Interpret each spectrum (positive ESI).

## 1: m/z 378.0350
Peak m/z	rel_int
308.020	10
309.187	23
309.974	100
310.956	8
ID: Reads as inorganic or metal-containing ion. This scan alone may not settle the call. Confidence 0.78. RT = 2277 s CE 35.

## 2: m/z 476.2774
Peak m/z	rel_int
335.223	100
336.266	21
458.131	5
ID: A weak lead: LPE 18:3, C23H42NO7P, [M+H]+. This scan alone may not settle the call. Confidence 0.67. RT = 2275 s CE 35.
Assigned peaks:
335.223 = C20H31O4+
336.266 = C17H39NO3P+

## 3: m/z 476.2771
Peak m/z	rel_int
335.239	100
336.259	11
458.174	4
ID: A weak lead: LPE 18:3, C23H42NO7P, [M+H]+. This scan alone may not settle the call. Confidence 0.67. RT = 2281 s CE 35.

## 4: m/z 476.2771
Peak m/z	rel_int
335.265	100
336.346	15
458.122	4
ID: Best ion formula, uncertain: C23H43NO7P+. RT = 2276 s CE 35.

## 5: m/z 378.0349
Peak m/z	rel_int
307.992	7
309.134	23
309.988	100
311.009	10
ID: Reads as inorganic or metal-containing ion. This scan alone may not settle the call. Confidence 0.78. RT = 2280 s CE 35.

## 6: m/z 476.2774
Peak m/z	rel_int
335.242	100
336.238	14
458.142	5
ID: Best ion formula, uncertain: C23H43NO7P+. This scan alone may not settle the call. RT = 2275 s CE 35.

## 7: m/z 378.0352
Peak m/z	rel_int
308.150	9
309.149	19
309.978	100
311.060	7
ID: Reads as inorganic or metal-containing ion. This scan alone may not settle the call. Confidence 0.78. RT = 2275 s CE 35.

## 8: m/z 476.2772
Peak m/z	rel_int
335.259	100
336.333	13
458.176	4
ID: Best ion formula, uncertain: C23H43NO7P+. Class: Glycerophospholipids. Confidence 0.77. RT = 2278 s CE 35.
Assigned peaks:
335.259 = C21H35O3+

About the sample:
Listed for the study as a whole: Jatropha curcas, blank sample
Acquired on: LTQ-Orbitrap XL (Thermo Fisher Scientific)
Sample: tissue: fruit; organism: Jatropha curcas; isolate: KDRI2022_SE15_JC0003; dev stage: stage 3
Dataset: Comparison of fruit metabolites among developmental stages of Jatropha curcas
